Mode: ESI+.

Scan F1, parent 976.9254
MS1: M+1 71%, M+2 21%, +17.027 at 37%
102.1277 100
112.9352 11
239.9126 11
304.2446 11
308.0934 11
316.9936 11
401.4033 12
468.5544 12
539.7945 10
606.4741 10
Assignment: Best ion formula, uncertain: C62H122NO6+. Likely class: Glycerolipids. (p = 0.74). Elutes at 13.0 min. Energy setting: 23.

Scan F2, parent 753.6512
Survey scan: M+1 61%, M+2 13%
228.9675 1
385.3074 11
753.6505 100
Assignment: Likely the lipid CE 24:3 (C51H86O2, [M+Na]+). Another ion of the same compound would help confirm this. (p = 0.72). Elutes at 13.1 min. Energy setting: 23.
Assigned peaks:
- 385.3074 C24H42NaO2+
- 753.6505 C51H86NaO2+ (precursor)

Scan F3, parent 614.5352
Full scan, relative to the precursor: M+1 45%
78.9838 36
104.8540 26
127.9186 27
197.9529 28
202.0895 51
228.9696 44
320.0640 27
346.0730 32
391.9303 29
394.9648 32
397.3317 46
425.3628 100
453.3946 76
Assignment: Likely formula C36H68O6 ([M+NH4]+, ion C36H72NO6+). Some main peaks are unassigned, so the spectrum may be mixed. Elutes at 13.0 min. Energy setting: 23.

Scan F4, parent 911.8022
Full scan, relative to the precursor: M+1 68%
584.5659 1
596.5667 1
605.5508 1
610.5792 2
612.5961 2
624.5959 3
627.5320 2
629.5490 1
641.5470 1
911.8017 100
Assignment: Best ion formula, uncertain: C57H108NaO6+. Elutes at 13.0 min. Energy setting: 23.

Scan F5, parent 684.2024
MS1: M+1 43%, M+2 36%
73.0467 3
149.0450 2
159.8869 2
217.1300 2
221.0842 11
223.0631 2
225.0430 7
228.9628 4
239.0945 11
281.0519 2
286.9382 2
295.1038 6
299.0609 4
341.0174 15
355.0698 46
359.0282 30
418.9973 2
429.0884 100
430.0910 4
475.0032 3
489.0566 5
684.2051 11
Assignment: Reads as siloxane background ion. (p = 0.95). Elutes at 13.0 min. Energy setting: 23.

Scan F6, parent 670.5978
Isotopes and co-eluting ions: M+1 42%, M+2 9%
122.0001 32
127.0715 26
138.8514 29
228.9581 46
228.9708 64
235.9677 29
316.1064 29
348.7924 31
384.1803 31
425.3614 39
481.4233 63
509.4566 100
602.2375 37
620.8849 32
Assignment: Likely formula C40H76O6 ([M+NH4]+, ion C40H80NO6+). Some main peaks are unassigned, so the spectrum may be mixed. Elutes at 13.0 min. Energy setting: 23.

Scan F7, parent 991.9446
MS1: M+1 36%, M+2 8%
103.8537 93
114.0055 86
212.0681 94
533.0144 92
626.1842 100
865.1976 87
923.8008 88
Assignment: Best ion formula, uncertain: C63H124NO6+. What was isolated is the M+1 isotope of that ion. Elutes at 13.0 min. Energy setting: 23.

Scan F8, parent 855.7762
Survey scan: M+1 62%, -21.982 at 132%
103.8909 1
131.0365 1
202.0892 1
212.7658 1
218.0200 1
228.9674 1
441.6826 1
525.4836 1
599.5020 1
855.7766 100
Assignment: Best ion formula, uncertain: C54H104NaO5+. Another ion of the same compound would help confirm this. Elutes at 13.0 min. Energy setting: 23.

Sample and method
Organism: Homo sapiens
Instrument: Thermo Orbitrap Exploris 240
Study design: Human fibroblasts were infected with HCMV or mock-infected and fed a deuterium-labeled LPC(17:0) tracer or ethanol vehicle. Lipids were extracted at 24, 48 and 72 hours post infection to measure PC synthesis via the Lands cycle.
Material: cultured fibroblast cells
Time: 24 hours post infection
Strain: HFF-hTERT fibroblasts
Treatment: mock infection
Run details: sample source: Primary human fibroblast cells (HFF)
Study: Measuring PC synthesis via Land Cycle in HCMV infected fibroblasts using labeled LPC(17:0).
